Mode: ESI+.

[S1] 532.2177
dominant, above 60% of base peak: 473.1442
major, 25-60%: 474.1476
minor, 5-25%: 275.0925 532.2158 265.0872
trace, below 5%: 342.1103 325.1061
Losses from the precursor: C3H9N to 473.1442. Formula candidates: C27H34NO10+ 0.38; C25H35NNaO10+ 0.11. RT 205 s.

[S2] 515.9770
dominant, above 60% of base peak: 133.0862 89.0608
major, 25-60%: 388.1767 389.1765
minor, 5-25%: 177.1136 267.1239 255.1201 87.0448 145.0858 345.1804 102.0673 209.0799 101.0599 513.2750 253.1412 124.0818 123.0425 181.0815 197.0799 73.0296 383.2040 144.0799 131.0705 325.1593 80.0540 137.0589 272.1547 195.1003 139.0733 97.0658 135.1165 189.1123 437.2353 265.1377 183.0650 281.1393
By mass alone: 89.0608 C4H9O2+, 87.0448 C4H7O2+, 73.0296 C3H5O2+. Often a marker: 89.0608 (polyethylene glycol unit); isomers are possible. RT 284 s.

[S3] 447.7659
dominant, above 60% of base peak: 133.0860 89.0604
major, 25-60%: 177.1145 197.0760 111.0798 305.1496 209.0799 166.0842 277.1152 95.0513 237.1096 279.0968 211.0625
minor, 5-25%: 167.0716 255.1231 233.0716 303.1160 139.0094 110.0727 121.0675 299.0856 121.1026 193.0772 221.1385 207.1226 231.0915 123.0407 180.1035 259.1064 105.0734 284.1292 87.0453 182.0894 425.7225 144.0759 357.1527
By mass alone: 144.0759 C5H10N3O2+, 89.0604 C4H9O2+, 87.0453 C4H7O2+. Often a marker: 89.0604 (polyethylene glycol unit); isomers are possible. RT 259 s.

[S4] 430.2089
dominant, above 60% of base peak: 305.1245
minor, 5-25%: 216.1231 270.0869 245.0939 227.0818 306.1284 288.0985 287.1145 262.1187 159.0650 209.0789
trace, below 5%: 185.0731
Not annotated. RT 237 s.

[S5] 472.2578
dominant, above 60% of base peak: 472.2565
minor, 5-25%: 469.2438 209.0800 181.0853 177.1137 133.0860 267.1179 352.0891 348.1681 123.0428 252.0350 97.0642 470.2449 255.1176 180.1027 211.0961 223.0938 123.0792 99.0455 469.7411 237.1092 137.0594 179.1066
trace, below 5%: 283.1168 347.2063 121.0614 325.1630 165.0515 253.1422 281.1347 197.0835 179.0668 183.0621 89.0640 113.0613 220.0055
By mass alone: 113.0613 C6H9O2+, 99.0455 C5H7O2+. RT 262 s.

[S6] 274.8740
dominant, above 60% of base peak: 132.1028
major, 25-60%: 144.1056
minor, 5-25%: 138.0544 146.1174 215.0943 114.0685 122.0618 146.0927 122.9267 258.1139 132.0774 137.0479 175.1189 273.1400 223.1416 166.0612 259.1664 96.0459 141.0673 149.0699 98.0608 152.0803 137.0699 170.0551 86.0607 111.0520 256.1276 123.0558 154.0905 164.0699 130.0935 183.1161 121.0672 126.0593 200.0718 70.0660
By mass alone: 70.0660 C4H8N+. RT 15 s.

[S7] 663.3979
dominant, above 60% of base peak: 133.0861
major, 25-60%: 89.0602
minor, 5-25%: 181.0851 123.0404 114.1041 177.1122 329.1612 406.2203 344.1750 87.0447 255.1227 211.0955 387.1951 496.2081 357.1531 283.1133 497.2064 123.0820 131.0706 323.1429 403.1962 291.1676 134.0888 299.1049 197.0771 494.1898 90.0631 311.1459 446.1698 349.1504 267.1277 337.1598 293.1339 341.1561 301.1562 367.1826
By mass alone: 89.0602 C4H9O2+, 87.0447 C4H7O2+. Often a marker: 89.0602 (polyethylene glycol unit); isomers are possible. RT 276 s.

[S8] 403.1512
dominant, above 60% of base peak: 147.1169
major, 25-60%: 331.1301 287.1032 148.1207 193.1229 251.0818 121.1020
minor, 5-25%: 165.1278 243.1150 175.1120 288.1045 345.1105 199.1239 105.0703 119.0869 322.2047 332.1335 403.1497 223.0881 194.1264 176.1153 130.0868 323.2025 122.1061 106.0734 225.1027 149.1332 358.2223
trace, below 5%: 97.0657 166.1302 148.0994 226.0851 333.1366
By mass alone: 149.1332 C11H17+, 119.0869 C9H11+, 105.0703 C8H9+. Formula candidates: C20H23N2O7+ 0.33. RT 226 s.

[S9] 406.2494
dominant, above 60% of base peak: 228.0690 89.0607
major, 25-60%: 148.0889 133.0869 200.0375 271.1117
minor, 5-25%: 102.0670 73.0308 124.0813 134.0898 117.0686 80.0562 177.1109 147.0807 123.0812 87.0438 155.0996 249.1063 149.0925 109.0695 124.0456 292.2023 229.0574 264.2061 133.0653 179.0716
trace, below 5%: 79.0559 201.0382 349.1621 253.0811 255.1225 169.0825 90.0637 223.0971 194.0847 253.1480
By mass alone: 89.0607 C4H9O2+, 87.0438 C4H7O2+. Often a marker: 89.0607 (polyethylene glycol unit); isomers are possible. RT 255 s.

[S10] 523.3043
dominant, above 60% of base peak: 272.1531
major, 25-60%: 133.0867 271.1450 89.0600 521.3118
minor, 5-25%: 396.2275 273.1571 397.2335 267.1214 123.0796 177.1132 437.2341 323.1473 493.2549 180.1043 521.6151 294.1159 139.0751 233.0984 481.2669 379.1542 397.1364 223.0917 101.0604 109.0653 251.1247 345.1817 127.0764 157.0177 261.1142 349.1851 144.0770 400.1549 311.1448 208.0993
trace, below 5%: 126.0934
Likely formula C30H44O6 ([M+Na]+, ion C30H44NaO6+). Another ion of the same compound would help confirm this. RT 284 s.
Annotated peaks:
  493.2549 = C28H38NaO6+ loss of C2H6
  397.2335 = C23H34NaO4+
  379.1542 = C21H24NaO5+
  345.1817 = C22H26NaO2+
  311.1448 = C14H24NaO6+
  261.1142 = C15H17O4+
  251.1247 = C12H20NaO4+
  139.0751 = C8H11O2+
  127.0764 = C7H11O2+
  109.0653 = C7H9O+
  101.0604 = C5H9O2+

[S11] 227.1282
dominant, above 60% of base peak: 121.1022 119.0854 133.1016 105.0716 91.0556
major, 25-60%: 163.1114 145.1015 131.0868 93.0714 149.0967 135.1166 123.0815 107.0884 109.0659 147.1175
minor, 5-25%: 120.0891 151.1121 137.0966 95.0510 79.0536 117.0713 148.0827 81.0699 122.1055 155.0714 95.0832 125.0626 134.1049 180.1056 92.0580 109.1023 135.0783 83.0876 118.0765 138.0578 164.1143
Likely formula C12H18O4 ([M+H]+, ion C12H19O4+). RT 209 s.
Annotated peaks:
  163.1114 = C11H15O+ loss of CH2O2 + H2O
  155.0714 = C8H11O3+ loss of C4H8O
  151.1121 = C10H15O+ loss of C2H4O3
  149.0967 = C10H13O+ loss of C2H6O3
  147.1175 = C11H15+ loss of CH4O4
  145.1015 = C11H13+ loss of CH6O4
  137.0966 = C9H13O+ loss of C3H6O3
  135.1166 = C10H15+ loss of C2H4O4
  133.1016 = C10H13+ loss of C2H6O4
  131.0868 = C10H11+ loss of C2H8O4
  119.0854 = C9H11+
  117.0713 = C9H9+
  109.1023 = C8H13+
  109.0659 = C7H9O+
  105.0716 = C8H9+
  95.0510 = C6H7O+
  93.0714 = C7H9+
  91.0556 = C7H7+
  81.0699 = C6H9+
  79.0536 = C6H7+

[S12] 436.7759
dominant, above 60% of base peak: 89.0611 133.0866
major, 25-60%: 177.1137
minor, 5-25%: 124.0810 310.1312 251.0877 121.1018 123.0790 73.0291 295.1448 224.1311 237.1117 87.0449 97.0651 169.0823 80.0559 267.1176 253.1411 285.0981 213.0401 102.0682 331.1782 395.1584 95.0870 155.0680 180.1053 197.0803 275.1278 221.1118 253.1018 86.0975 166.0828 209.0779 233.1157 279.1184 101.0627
By mass alone: 95.0870 C7H11+, 89.0611 C4H9O2+, 87.0449 C4H7O2+, 86.0975 C5H12N+, 73.0291 C3H5O2+. Often a marker: 89.0611 (polyethylene glycol unit); isomers are possible. RT 258 s.

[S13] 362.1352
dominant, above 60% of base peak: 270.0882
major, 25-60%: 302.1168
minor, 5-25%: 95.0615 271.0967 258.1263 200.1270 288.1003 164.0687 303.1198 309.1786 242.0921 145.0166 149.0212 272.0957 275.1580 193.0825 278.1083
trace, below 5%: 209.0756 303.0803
Likely formula C17H19N3O6 ([M+H]+, ion C17H20N3O6+). RT 68 s.
Possible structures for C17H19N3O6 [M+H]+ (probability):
  CON=C(C)c1cccc(Oc2nc(OC)cc(OC)n2)c1C(=O)OC (0.18)
  COC(=O)CC1(C(=O)OC)NC(c2cccnc2)C2C(=O)N(C)C(=O)C21 (0.03)
  not listed (0.79)
Annotated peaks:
  302.1168 = C15H16N3O4+ loss of C2H4O2
  288.1003 = C14H14N3O4+ loss of C3H6O2
  271.0967 = C16H15O4+ loss of CH5N3O2
  270.0882 = C14H12N3O3+ loss of C3H8O3
  242.0921 = C13H12N3O2+
  193.0825 = C6H13N2O5+
  149.0212 = C3H5N2O5+
  95.0615 = C5H7N2+

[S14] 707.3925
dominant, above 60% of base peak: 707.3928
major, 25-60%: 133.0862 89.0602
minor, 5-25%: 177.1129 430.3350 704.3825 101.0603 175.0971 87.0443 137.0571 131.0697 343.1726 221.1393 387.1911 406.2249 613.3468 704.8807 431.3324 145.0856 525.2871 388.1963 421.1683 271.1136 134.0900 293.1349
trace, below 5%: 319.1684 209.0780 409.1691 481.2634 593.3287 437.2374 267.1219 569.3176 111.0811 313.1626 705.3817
By mass alone: 89.0602 C4H9O2+, 87.0443 C4H7O2+. Often a marker: 89.0602 (polyethylene glycol unit); isomers are possible. RT 278 s.

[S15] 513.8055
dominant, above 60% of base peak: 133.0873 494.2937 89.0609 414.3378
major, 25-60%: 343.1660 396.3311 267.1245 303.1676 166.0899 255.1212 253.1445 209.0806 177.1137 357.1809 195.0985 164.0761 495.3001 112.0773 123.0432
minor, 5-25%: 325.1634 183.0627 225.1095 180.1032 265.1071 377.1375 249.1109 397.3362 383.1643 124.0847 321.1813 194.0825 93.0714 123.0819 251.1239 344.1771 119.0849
By mass alone: 112.0773 C6H10NO+, 93.0714 C7H9+, 89.0609 C4H9O2+. Often a marker: 89.0609 (polyethylene glycol unit); isomers are possible. RT 267 s.

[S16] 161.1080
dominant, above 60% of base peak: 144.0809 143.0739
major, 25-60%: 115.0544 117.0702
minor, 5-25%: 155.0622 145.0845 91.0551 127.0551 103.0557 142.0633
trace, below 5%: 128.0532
[M+H]+ of C10H12N2, probably Tryptamine, NCCc1c[nH]c2ccccc12. RT 78 s.
Possible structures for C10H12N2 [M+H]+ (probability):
  Tryptamine, NCCc1c[nH]c2ccccc12 (0.83)
  not listed (0.17)
Annotated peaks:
  144.0809 = C10H10N+ loss of NH3
  117.0702 = C9H9+ loss of CH4N2
  115.0544 = C9H7+ loss of CH6N2
  103.0557 = C8H7+ loss of C2H6N2
  91.0551 = C7H7+ loss of C3H6N2

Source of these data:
Source given for the study: Homo sapiens
Mass spectrometer: maXis
Method: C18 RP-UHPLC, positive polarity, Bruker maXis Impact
Extract: ethanol
Dataset: CIAO C18-LC-MS/MS Positive Polarity
Accession: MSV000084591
